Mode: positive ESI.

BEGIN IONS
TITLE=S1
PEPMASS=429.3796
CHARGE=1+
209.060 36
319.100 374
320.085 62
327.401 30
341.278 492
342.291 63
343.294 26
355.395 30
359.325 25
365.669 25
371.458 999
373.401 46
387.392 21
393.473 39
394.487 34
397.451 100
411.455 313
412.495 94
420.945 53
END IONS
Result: Likely siloxane background ion. This scan alone may not settle the call. (p = 0.93). RT 14.2 min.

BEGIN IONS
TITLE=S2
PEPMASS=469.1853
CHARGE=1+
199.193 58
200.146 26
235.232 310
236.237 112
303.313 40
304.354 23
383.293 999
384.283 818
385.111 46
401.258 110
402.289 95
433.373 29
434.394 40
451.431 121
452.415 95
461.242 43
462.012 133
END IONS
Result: Ion formula probably C26H29O8+. This scan alone may not settle the call. Some main peaks are unassigned, so the spectrum may be mixed. RT 14.6 min.

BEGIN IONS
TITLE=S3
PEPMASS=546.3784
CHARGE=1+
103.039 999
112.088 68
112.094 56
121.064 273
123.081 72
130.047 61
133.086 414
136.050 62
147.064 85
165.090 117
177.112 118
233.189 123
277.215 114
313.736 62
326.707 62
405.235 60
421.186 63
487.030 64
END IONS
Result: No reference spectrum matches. No formula scored well. Small ions: 123.081 C8H11O+, 103.039 C4H7O3+. RT 13.8 min.

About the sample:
Source: Homo sapiens
Instrument: LTQ Orbitrap Velos
Treatment: mock infection
Time: 0 h
Method: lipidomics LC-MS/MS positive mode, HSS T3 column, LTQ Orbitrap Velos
Material: primary human airway epithelial cells
Study: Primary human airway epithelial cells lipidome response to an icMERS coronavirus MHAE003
Keywords: omics, lipidomics, MERS-CoV, CoronaMassKB
